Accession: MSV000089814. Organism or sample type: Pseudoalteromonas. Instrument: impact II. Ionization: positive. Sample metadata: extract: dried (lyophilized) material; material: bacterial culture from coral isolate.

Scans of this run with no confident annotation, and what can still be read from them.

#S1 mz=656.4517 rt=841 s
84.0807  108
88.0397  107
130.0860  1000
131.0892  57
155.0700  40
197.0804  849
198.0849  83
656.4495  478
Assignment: Low-mass fragments fit 88.0397 C3H6NO2+, 84.0807 C5H10N+. Formula: undetermined. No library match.

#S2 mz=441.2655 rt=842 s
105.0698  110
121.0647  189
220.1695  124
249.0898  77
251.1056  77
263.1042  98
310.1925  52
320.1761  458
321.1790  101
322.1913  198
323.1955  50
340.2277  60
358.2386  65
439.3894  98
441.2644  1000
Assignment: Low-mass fragments fit 105.0698 C8H9+. Candidate ion formulas, none certain: C28H33N4O+ 0.13. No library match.

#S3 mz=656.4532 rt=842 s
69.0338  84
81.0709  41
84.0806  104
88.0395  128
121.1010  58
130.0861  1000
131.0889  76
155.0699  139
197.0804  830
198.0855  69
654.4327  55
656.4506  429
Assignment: Candidate ion formulas, none certain: C39H62NO7+ 0.68; C34H67NNaO7S+ 0.16. The first would be C39H61NO7 as [M+H]+. Assuming C39H62NO7+: assigned ions: 197.0804 C10H13O4+, 155.0699 C8H11O3+, 130.0861 C6H12NO2+, 121.1010 C9H13+, 88.0395 C3H6NO2+, 84.0806 C5H10N+, 69.0338 C4H5O+. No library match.

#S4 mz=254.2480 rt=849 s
69.0705  75 C5H9+ (loss of C11H23NO)
79.0542  39 C6H7+ (loss of C10H25NO)
81.0697  59 C6H9+ (loss of C10H23NO)
83.0856  176 C6H11+ (loss of C10H21NO)
86.0609  43 C4H8NO+ (loss of C12H24)
93.0699  44 C7H9+ (loss of C9H23NO)
95.0856  84 C7H11+ (loss of C9H21NO)
97.0648  93 C6H9O+ (loss of C10H23N)
97.1010  119 C7H13+ (loss of C9H19NO)
100.0755  73 C5H10NO+ (loss of C11H22)
107.0854  50 C8H11+ (loss of C8H21NO)
109.1015  53 C8H13+ (loss of C8H19NO)
111.0808  66 C7H11O+ (loss of C9H21N)
111.1176  65 C8H15+ (loss of C8H17NO)
114.0915  78 C6H12NO+ (loss of C10H20)
121.1017  47 C9H13+ (loss of C7H19NO)
125.0964  42 C8H13O+ (loss of C8H19N)
128.1073  57 C7H14NO+ (loss of C9H18)
135.1168  80 C10H15+ (loss of C6H17NO)
137.1318  35 C10H17+ (loss of C6H15NO)
142.1223  36 C8H16NO+ (loss of C8H16)
149.1318  46
170.1539  40 C10H20NO+ (loss of C6H12)
184.1678  35
219.2100  220 C16H27+ (loss of H2O + NH3)
220.2130  48
237.2214  236 C16H29O+ (loss of NH3)
254.2479  1000 C16H32NO+ precursor
Assignment: C16H32NO+; most likely C16H31NO as [M+H]+. No structure assigned. Confidence 0.86.

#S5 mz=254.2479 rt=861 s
69.0701  98 C5H9+ (loss of C11H23NO)
79.0546  69 C6H7+ (loss of C10H25NO)
81.0700  142 C6H9+ (loss of C10H23NO)
83.0856  227 C6H11+ (loss of C10H21NO)
86.0604  62 C4H8NO+ (loss of C12H24)
93.0697  63 C7H9+ (loss of C9H23NO)
95.0853  145 C7H11+ (loss of C9H21NO)
97.0646  71 C6H9O+ (loss of C10H23N)
97.1017  203 C7H13+ (loss of C9H19NO)
100.0755  101 C5H10NO+ (loss of C11H22)
107.0856  96 C8H11+ (loss of C8H21NO)
111.0799  83 C7H11O+ (loss of C9H21N)
111.1175  88 C8H15+ (loss of C8H17NO)
114.0916  113 C6H12NO+ (loss of C10H20)
121.1010  104 C9H13+ (loss of C7H19NO)
123.1163  76 C9H15+ (loss of C7H17NO)
125.0964  67 C8H13O+ (loss of C8H19N)
128.1074  69 C7H14NO+ (loss of C9H18)
135.1167  65 C10H15+ (loss of C6H17NO)
149.1329  76
163.1485  55
219.2113  250 C16H27+ (loss of H2O + NH3)
237.2208  210 C16H29O+ (loss of NH3)
254.2480  1000 C16H32NO+ precursor
Assignment: C16H32NO+; most likely C16H31NO as [M+H]+. No structure assigned. Likely class: Fatty Acyls. Confidence 0.73.

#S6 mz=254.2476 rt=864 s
69.0701  86 C5H9+ (loss of C11H23NO)
79.0542  68 C6H7+ (loss of C10H25NO)
81.0694  89 C6H9+ (loss of C10H23NO)
83.0857  234 C6H11+ (loss of C10H21NO)
86.0600  62 C4H8NO+ (loss of C12H24)
93.0699  67 C7H9+ (loss of C9H23NO)
95.0861  87 C7H11+ (loss of C9H21NO)
97.0658  65 C6H9O+ (loss of C10H23N)
97.1014  186 C7H13+ (loss of C9H19NO)
100.0761  54 C5H10NO+ (loss of C11H22)
107.0849  91 C8H11+ (loss of C8H21NO)
109.1006  99 C8H13+ (loss of C8H19NO)
111.0806  78 C7H11O+ (loss of C9H21N)
111.1166  54 C8H15+ (loss of C8H17NO)
114.0909  90 C6H12NO+ (loss of C10H20)
121.1007  94 C9H13+ (loss of C7H19NO)
125.0959  46 C8H13O+ (loss of C8H19N)
128.1069  71 C7H14NO+ (loss of C9H18)
135.1168  82 C10H15+ (loss of C6H17NO)
149.1320  45
219.2109  240 C16H27+ (loss of H2O + NH3)
237.2209  243 C16H29O+ (loss of NH3)
254.2476  1000 C16H32NO+ precursor
Assignment: C16H32NO+; most likely C16H31NO as [M+H]+. No structure assigned. Likely class: Fatty Acyls. Confidence 0.80.

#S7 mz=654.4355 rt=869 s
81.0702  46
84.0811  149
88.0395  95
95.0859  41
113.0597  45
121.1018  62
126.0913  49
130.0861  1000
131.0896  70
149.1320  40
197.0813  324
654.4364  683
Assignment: Candidate ion formulas, none certain: C39H60NO7+ 0.81; C34H60N3O9+ 0.08. Assuming C39H60NO7+: assigned ions: 197.0813 C10H13O4+, 149.1320 C11H17+, 130.0861 C6H12NO2+, 126.0913 C7H12NO+, 121.1018 C9H13+, 113.0597 C6H9O2+, 95.0859 C7H11+, 88.0395 C3H6NO2+, 84.0811 C5H10N+, 81.0702 C6H9+. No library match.

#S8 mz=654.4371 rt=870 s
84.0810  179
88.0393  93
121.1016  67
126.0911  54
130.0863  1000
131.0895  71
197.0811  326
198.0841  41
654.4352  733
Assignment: Candidate ion formulas, none certain: C39H60NO7+ 0.53. Assuming C39H60NO7+: peaks explained: 197.0811 C10H13O4+, 130.0863 C6H12NO2+, 126.0911 C7H12NO+, 121.1016 C9H13+, 88.0393 C3H6NO2+, 84.0810 C5H10N+. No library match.

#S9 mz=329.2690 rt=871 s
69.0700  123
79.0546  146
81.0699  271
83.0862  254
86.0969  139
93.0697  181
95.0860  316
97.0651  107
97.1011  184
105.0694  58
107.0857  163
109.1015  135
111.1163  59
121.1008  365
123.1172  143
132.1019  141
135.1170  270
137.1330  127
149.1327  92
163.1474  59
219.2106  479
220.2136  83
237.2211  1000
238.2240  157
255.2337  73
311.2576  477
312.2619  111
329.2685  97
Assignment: Losses from the precursor: H2O to 311.2576. Low-mass fragments fit 137.1330 C10H17+, 123.1172 C9H15+, 121.1008 C9H13+, 111.1163 C8H15+, 109.1015 C8H13+, 107.0857 C8H11+, 105.0694 C8H9+, 97.1011 C7H13+, 97.0651 C6H9O+, 95.0860 C7H11+, 93.0697 C7H9+, 86.0969 C5H12N+, 83.0862 C6H11+, 81.0699 C6H9+, 79.0546 C6H7+, 69.0700 C5H9+. Formula: undetermined. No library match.

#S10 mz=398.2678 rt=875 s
79.0547  52 C6H7+
105.0698  1000 C8H9+
106.0733  93
198.1272  42 C14H16N+
296.2005  68 C20H26NO+ (loss of C5H10O2)
314.2119  86 C20H28NO2+ (loss of C5H8O)
398.2652  406 C25H36NO3+ precursor
Assignment: Ion formula probably C25H36NO3+. Confidence 0.73.

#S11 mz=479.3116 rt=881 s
81.0334  471 C5H5O+
127.0503  1000 C5H7N2O2+
128.0530  48
Assignment: Ion formula probably C26H43N2O6+. Likely class: Pyrimidine nucleosides. Confidence 0.88.

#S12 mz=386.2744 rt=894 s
81.0703  49 C6H9+
95.0864  67 C7H11+
102.0549  73 C4H8NO2+
104.0529  520 C4H10NS+
105.0695  105 C8H9+
121.1004  66 C9H13+
133.0317  235 C5H9O2S+
150.0584  1000 C5H12NO2S+
151.0599  55
338.2687  87 C20H36NO3+ (loss of CH4S)
386.2727  101 C21H40NO3S+ precursor
Assignment: Probably FA 16:1 amide of methionine, C21H39NO3S, as [M+H]+. Confidence 0.81.

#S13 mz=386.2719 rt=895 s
95.0852  56 C7H11+
102.0549  56 C4H8NO2+
104.0529  549 C4H10NS+
105.0705  53 C8H9+
133.0313  269 C5H9O2S+
150.0582  1000 C5H12NO2S+
151.0613  68
338.2690  105 C20H36NO3+ (loss of CH4S)
386.2725  130 C21H40NO3S+ precursor
Assignment: Probably FA 16:1 amide of methionine, C21H39NO3S, as [M+H]+. Confidence 0.81.

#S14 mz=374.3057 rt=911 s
93.0702  62 C7H9+
103.0545  47 C8H7+
121.0647  1000 C8H9O+
122.0677  57
138.0910  156 C8H12NO+
374.3047  482 C24H40NO2+ precursor
Assignment: C24H40NO2+; most likely C24H39NO2 as [M+H]+. No structure assigned. Likely class: Phenols. Confidence 0.96.

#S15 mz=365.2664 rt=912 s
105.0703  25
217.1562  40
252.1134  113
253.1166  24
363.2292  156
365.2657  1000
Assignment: Ion formula probably C20H38NaO4+. This ion alone may not settle the call.

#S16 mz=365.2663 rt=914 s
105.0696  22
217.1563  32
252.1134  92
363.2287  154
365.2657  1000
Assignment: Ion formula probably C20H38NaO4+. This ion alone may not settle the call.

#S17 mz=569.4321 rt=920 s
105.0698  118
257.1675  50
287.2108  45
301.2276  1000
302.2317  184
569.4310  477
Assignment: Low-mass fragments fit 105.0698 C8H9+. Candidate ion formulas, none certain: C35H57N2O4+ 0.28. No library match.

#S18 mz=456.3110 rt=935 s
79.0551  48 C6H7+
85.0647  101 C5H9O+
91.0550  60 C7H7+
95.0857  71 C7H11+
103.0538  53 C8H7+
105.0697  1000 C8H9+
106.0733  84
109.1012  152 C8H13+
119.0858  47 C9H11+
137.0960  68 C9H13O+
144.0481  69
155.1068  240 C9H15O2+
169.1241  44
173.1169  51 C9H17O3+
187.1323  139 C10H19O3+
198.1276  283 C14H16N+
199.1304  46
270.1852  938 C18H24NO+ (loss of C10H18O3)
271.1889  193
282.1843  79 C19H24NO+ (loss of C9H18O3)
322.2164  109 C22H28NO+ (loss of C6H14O3)
340.2275  477 C22H30NO2+ (loss of C6H12O2)
341.2292  104
354.2420  65 C23H32NO2+ (loss of C5H10O2)
424.2845  330 C27H38NO3+ (loss of CH4O)
425.2895  94
456.3103  299 C28H42NO4+ precursor
Assignment: C28H42NO4+; most likely C28H41NO4 as [M+H]+. No structure assigned. Confidence 0.81.

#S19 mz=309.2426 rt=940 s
79.0541  33 C6H7+
81.0700  60 C6H9+
83.0866  17
91.0552  29 C7H7+
93.0701  65 C7H9+
95.0855  78 C7H11+
97.0643  28 C6H9O+
105.0703  24 C8H9+
107.0856  36 C8H11+
109.0651  43 C7H9O+
109.1018  28 C8H13+
119.0856  28 C9H11+ (loss of C10H22O3)
121.1006  19 C9H13+ (loss of C10H20O3)
135.0441  122 C8H7O2+ (loss of C11H26O)
161.0960  156 C11H13O+ (loss of C8H20O2)
165.1283  62 C11H17O+ (loss of C8H16O2)
291.2323  83 C19H31O2+ (loss of H2O)
307.2264  26
309.2422  1000 C19H33O3+ precursor
Assignment: C19H33O3+; most likely C19H32O3 as [M+H]+. No structure assigned. Confidence 0.77.
Ranked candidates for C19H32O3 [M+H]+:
  10-(3,4-dimethyl-5-propylfuran-2-yl)decanoic acid, CCCc1oc(CCCCCCCCCC(=O)O)c(C)c1C 13%
  9-(3,4-dimethyl-5-butylfuran-2-yl)-nonanoic acid, CCCCc1oc(CCCCCCCCC(=O)O)c(C)c1C 11%
  CCCCCc1cc(C)c(CCCCCCCCC(=O)O)o1 8%
  8-(3,4-dimethyl-5-pentylfuran-2-yl)octanoic acid, CCCCCc1oc(CCCCCCCC(=O)O)c(C)c1C 3%
  none of these 65%
